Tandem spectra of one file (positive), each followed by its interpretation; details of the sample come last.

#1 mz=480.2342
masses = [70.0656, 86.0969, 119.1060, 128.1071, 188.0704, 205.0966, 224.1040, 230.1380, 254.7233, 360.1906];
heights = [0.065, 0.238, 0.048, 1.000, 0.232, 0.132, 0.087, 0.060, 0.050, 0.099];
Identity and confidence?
Small ions: 128.1071 C7H14NO+, 86.0969 C5H12N+, 70.0656 C4H8N+. Possible markers: 86.0969 (leucine or isoleucine immonium). No formula scored well. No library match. Elutes at 168 s.

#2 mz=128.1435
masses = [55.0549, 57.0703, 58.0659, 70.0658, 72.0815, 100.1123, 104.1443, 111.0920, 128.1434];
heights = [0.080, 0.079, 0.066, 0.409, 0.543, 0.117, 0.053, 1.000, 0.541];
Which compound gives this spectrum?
Likely formula C8H17N ([M+H]+, ion C8H18N+). Class: Organonitrogen compounds. Elutes at 486 s.
Fragment ions: 55.0549: C4H7+ (loss of C4H11N); 57.0703: C4H9+ (loss of C4H9N); 58.0659: C3H8N+ (loss of C5H10); 70.0658: C4H8N+ (loss of C4H10); 72.0815: C4H10N+ (loss of C4H8); 100.1123: C6H14N+ (loss of C2H4); 128.1434: C8H18N+ (precursor)

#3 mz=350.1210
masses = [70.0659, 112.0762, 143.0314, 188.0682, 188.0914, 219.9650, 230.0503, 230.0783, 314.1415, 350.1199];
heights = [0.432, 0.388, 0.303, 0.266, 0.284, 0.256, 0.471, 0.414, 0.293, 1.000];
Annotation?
Ion formula probably C15H21NNaO7+. This scan alone may not settle the call. Elutes at 19 s.
Fragment ions: 70.0659: C4H8N+; 112.0762: C6H10NO+; 143.0314: C4H8NaO4+; 188.0682: C9H11NNaO2+ (loss of C6H10O5); 188.0914: C8H14NO4+ (loss of C7H7NaO3); 230.0783: C11H13NNaO3+ (loss of C4H8O4); 350.1199: C15H21NNaO7+ (precursor)

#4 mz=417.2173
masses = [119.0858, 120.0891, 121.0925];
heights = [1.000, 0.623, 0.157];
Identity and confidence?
Small ions: 119.0858 C9H11+. Ranked ion formulas (unconfirmed): C26H29N2O3+ 0.64. The first would be C26H28N2O3 as [M+H]+. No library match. Elutes at 310 s.

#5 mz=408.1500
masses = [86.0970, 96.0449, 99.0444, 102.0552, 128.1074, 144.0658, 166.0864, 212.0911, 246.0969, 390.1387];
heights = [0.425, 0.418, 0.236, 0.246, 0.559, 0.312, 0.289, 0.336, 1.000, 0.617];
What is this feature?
Ion formula probably C16H26NO11+. Elutes at 23 s.
Fragment ions: 86.0970: C5H12N+; 96.0449: C5H6NO+; 99.0444: C5H7O2+; 102.0552: C4H8NO2+; 128.1074: C7H14NO+; 144.0658: C6H10NO3+; 166.0864: C9H12NO2+; 246.0969: C10H16NO6+ (loss of C6H10O5)

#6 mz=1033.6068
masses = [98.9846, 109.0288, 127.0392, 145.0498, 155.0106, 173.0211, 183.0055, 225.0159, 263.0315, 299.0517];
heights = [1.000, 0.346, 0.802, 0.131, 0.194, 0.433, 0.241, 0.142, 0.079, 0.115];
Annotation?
Small ions: 145.0498 C6H9O4+, 127.0392 C6H7O3+, 109.0288 C6H5O2+. No formula scored well. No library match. Elutes at 492 s.

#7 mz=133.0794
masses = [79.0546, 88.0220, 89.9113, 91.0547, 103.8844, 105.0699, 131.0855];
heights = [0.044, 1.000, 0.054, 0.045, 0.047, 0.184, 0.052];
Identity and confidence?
Ion formula probably C5H13N2S+. This spectrum alone may not be enough to confirm it. Elutes at 299 s.
Ranked candidates for C5H12N2S [M+H]+: Tetramethylthiourea, CN(C)C(=S)N(C)C: 0.52; none of these: 0.48
Fragment ions: 88.0220: C3H6NS+ (loss of C2H7N)

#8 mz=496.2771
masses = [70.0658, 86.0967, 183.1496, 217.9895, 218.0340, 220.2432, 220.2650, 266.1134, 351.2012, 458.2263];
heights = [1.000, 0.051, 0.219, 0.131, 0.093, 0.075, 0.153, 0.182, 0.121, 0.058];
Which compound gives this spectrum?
Likely formula C23H37N5O7 ([M+H]+, ion C23H38N5O7+). Class: Polypeptides. Elutes at 140 s.
Ranked candidates for C23H37N5O7 [M+H]+: CCC(C)C(NC(=O)C1CCCN1C(=O)CNC(=O)C1CCC(=O)N1)C(=O)NC(C(=O)O)C(C)C (in silico): 0.08; CC(C)CC(NC(=O)C1CCCN1C(=O)CNC(=O)C1CCC(=O)N1)C(=O)NC(C(=O)O)C(C)C (in silico): 0.06; none of these: 0.86
Fragment ions: 70.0658: C4H8N+; 86.0967: C5H12N+; 183.1496: C10H19N2O+; 266.1134: C12H16N3O4+

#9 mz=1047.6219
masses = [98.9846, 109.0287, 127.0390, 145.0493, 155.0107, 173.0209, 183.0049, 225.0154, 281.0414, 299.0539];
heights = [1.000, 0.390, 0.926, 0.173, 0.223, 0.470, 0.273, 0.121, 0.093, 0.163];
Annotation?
Ion formula probably C50H96O20P+. Elutes at 362 s.
Fragment ions: 98.9846: H4O4P+; 109.0287: C6H5O2+; 127.0390: C6H7O3+; 145.0493: C6H9O4+; 155.0107: C3H8O5P+; 173.0209: C3H10O6P+; 183.0049: C4H8O6P+; 225.0154: C6H10O7P+; 299.0539: C9H16O9P+

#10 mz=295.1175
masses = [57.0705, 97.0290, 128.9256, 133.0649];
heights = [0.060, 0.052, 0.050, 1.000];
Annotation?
Likely formula C15H18O6 ([M+H]+, ion C15H19O6+). Elutes at 310 s.
Fragment ions: 57.0705: C4H9+; 97.0290: C5H5O2+ (loss of C10H14O4); 133.0649: C9H9O+ (loss of C6H10O5)

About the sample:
Organisms in the study include: Botrytis cinerea, Bacillus subtilis
Mass spectrometer: Q Exactive HF
Study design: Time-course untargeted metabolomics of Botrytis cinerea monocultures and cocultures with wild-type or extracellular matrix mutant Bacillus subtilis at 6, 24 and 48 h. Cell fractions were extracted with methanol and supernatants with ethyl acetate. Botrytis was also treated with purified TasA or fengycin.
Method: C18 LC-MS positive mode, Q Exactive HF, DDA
Data set: Botrytis-Bacillus - Interaction
Accession: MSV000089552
